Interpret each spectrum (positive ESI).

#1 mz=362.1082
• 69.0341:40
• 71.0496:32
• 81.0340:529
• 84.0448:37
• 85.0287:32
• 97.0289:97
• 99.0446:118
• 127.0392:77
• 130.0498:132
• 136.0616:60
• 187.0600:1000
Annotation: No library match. No formula scored well. Fragments with one fitting formula: 127.0392 C6H7O3+, 99.0446 C5H7O2+, 97.0289 C5H5O2+, 81.0340 C5H5O+. It comes off at 74 s.

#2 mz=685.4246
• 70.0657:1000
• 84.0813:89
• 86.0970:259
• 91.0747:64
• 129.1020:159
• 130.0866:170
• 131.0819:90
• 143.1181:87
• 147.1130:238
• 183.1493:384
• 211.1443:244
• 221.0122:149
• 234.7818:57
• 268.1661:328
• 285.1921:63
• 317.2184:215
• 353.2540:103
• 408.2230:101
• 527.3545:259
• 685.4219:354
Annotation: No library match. No formula scored well. Fragments with one fitting formula: 147.1130 C6H15N2O2+, 143.1181 C7H15N2O+, 131.0819 C5H11N2O2+, 130.0866 C6H12NO2+, 86.0970 C5H12N+, 84.0813 C5H10N+, 70.0657 C4H8N+. Often a marker: 86.0970 (leucine or isoleucine immonium), 70.0657 (proline immonium); isomers are possible. It comes off at 195 s.

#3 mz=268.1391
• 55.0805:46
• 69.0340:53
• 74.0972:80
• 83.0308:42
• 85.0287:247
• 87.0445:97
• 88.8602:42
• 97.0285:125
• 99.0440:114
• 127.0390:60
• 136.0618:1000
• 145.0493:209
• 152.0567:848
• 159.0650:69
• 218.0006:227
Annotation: Ion formula probably C10H22NO7+. The call may need more than this one scan. It comes off at 73 s.
Peak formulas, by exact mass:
159.0650: C7H11O4+
152.0567: C4H10NO5+
145.0493: C6H9O4+
127.0390: C6H7O3+
99.0440: C5H7O2+
97.0285: C5H5O2+
87.0445: C4H7O2+
85.0287: C4H5O2+
69.0340: C4H5O+

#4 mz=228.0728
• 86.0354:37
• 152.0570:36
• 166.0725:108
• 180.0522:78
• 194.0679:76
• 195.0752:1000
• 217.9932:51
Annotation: Ion formula probably C7H10N5O4+. Another ion of the same compound would help confirm this. It comes off at 85 s.

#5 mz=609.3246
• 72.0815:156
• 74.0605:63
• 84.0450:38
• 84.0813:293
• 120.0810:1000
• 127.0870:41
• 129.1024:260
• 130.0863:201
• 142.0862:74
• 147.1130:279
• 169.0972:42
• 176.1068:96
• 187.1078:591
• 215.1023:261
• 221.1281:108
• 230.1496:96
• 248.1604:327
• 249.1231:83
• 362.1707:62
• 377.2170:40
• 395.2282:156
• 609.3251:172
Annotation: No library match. No formula scored well. Fragments with one fitting formula: 147.1130 C6H15N2O2+, 130.0863 C6H12NO2+, 129.1024 C6H13N2O+, 120.0810 C8H10N+, 84.0813 C5H10N+, 74.0605 C3H8NO+. Often a marker: 120.0810 (phenylalanine immonium), 84.0813 (lysine or pipecolate immonium); isomers are possible. It comes off at 121 s.

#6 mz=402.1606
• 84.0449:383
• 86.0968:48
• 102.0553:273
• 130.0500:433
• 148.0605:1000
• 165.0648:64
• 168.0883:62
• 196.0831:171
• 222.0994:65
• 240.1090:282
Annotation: Ion formula probably C15H24N5O8+. A better scan would help confirm this. It comes off at 56 s.
Peak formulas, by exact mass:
222.0994: C9H12N5O2+
168.0883: C6H10N5O+
148.0605: C5H10NO4+
130.0500: C5H8NO3+
102.0553: C4H8NO2+
86.0968: C5H12N+
84.0449: C4H6NO+

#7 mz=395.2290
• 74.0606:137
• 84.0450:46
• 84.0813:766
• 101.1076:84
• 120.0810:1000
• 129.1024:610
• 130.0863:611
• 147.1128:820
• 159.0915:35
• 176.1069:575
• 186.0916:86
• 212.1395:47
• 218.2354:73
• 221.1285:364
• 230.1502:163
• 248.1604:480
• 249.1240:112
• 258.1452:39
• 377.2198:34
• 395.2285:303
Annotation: C19H31N4O5+; most likely C19H30N4O5 as [M+H]+. No structure assigned. Likely class: Polypeptides. It comes off at 121 s.
Structure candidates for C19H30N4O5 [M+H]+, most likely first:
0.11 FTK, CC(O)C(NC(=O)C(N)Cc1ccccc1)C(=O)NC(CCCCN)C(=O)O
0.05 threonylphenylalanyllysine, CC(O)C(N)C(=O)NC(Cc1ccccc1)C(=O)NC(CCCCN)C(=O)O
0.84 something else
Peak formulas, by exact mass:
395.2285: precursor
249.1240: C13H17N2O3+
248.1604: C10H22N3O4+
230.1502: C10H20N3O3+
221.1285: C12H17N2O2+
212.1395: C10H18N3O2+
186.0916: C12H12NO+
176.1069: C11H14NO+
147.1128: C6H15N2O2+
130.0863: C6H12NO2+
129.1024: C6H13N2O+
120.0810: C8H10N+
101.1076: C5H13N2+
84.0813: C5H10N+
84.0450: C4H6NO+
74.0606: C3H8NO+

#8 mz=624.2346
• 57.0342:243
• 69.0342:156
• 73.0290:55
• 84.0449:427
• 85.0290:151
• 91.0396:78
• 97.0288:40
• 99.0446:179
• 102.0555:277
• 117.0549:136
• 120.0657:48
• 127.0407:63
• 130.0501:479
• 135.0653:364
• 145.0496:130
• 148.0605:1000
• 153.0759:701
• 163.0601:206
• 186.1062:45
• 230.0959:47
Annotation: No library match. No formula scored well. Fragments with one fitting formula: 135.0653 C5H11O4+, 130.0501 C5H8NO3+, 117.0549 C5H9O3+, 102.0555 C4H8NO2+, 99.0446 C5H7O2+, 91.0396 C3H7O3+, 85.0290 C4H5O2+, 84.0449 C4H6NO+, 73.0290 C3H5O2+, 69.0342 C4H5O+. Often a marker: 84.0449 (glutamate or glutamine fragment); isomers are possible. It comes off at 56 s.

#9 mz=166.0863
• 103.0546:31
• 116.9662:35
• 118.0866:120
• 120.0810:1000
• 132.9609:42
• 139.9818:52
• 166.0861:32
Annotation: Likely Phenylalanine, NC(Cc1ccccc1)C(=O)O or a close isomer (C9H11NO2, [M+H]+). Likely class: Carboxylic acids and derivatives. It comes off at 195 s.
Structure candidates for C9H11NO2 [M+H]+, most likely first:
0.45 Phenylalanine, NC(Cc1ccccc1)C(=O)O
0.55 something else
Peak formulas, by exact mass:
166.0861: precursor
120.0810: C8H10N+

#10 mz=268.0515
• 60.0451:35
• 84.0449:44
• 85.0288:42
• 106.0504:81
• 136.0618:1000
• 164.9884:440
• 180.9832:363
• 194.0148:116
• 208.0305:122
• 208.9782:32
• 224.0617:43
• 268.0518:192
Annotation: Ion formula C9H15KN3O2S+; adduct and structure open. Likely class: Carboxylic acids and derivatives. Another ion of the same compound would help confirm this. It comes off at 57 s.
Peak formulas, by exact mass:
268.0518: precursor
224.0617: C8H15KN3S+
208.0305: C7H11KN3S+
194.0148: C6H9KN3S+
180.9832: C5H6KN2OS+
164.9884: C5H6KN2S+
85.0288: C4H5O2+
84.0449: C4H6NO+

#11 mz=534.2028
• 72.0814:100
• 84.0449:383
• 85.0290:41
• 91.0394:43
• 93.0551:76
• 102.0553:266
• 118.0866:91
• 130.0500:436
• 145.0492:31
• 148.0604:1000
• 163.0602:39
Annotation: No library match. No formula scored well. Fragments with one fitting formula: 130.0500 C5H8NO3+, 118.0866 C5H12NO2+, 102.0553 C4H8NO2+, 93.0551 C3H9O3+, 84.0449 C4H6NO+, 72.0814 C4H10N+. Often a marker: 84.0449 (glutamate or glutamine fragment); isomers are possible. It comes off at 57 s.

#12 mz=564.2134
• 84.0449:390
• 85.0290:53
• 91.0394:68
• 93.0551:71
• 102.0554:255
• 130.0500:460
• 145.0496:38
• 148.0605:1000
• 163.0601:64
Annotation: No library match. No formula scored well. Fragments with one fitting formula: 130.0500 C5H8NO3+, 102.0554 C4H8NO2+, 93.0551 C3H9O3+, 91.0394 C3H7O3+, 85.0290 C4H5O2+, 84.0449 C4H6NO+. Often a marker: 84.0449 (glutamate or glutamine fragment); isomers are possible. It comes off at 56 s.

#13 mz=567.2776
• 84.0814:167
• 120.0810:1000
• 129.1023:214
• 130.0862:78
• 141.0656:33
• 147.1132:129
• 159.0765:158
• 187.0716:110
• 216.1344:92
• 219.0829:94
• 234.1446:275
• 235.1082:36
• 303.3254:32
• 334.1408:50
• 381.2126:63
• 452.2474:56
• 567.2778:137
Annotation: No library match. No formula scored well. Fragments with one fitting formula: 159.0765 C6H11N2O3+, 147.1132 C6H15N2O2+, 130.0862 C6H12NO2+, 129.1023 C6H13N2O+, 120.0810 C8H10N+, 84.0814 C5H10N+. Often a marker: 120.0810 (phenylalanine immonium), 84.0814 (lysine or pipecolate immonium); isomers are possible. It comes off at 73 s.

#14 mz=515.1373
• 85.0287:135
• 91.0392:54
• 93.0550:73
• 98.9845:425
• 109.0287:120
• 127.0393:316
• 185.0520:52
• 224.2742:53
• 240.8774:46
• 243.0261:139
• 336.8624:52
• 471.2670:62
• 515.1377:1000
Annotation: Ion formula probably C15H32O17P+. Another ion of the same compound would help confirm this. It comes off at 61 s.
Peak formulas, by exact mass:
515.1377: precursor
127.0393: C6H7O3+
109.0287: C6H5O2+
98.9845: H4O4P+
93.0550: C3H9O3+
91.0392: C3H7O3+
85.0287: C4H5O2+

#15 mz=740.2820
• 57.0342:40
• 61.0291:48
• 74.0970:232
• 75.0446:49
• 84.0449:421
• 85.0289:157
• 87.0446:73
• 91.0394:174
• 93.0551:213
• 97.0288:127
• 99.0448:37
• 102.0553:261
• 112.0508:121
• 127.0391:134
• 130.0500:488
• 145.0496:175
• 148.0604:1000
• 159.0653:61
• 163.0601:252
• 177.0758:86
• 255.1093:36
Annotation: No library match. No formula scored well. Fragments with one fitting formula: 130.0500 C5H8NO3+, 127.0391 C6H7O3+, 112.0508 C4H6N3O+, 102.0553 C4H8NO2+, 97.0288 C5H5O2+, 93.0551 C3H9O3+, 91.0394 C3H7O3+, 87.0446 C4H7O2+, 85.0289 C4H5O2+, 84.0449 C4H6NO+, 74.0970 C4H12N+. Often a marker: 84.0449 (glutamate or glutamine fragment); isomers are possible. It comes off at 56 s.

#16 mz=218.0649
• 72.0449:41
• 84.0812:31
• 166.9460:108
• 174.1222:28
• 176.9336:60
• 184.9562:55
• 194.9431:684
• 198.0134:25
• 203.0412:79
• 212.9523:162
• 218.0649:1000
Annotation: Ion formula probably C7H9N5NaO2+. Another ion of the same compound would help confirm this. It comes off at 83 s.

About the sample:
Species: Nostoc sp. PCC 7120
Mass spectrometer: Q Exactive HF
Study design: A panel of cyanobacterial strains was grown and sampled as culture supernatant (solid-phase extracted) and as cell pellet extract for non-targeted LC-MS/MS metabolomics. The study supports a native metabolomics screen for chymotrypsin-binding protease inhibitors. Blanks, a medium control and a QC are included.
Sample: extract: methanol-water (4:1); material: cell pellet; method: C18 reverse phase, positive ESI, Q Exactive HF
Project: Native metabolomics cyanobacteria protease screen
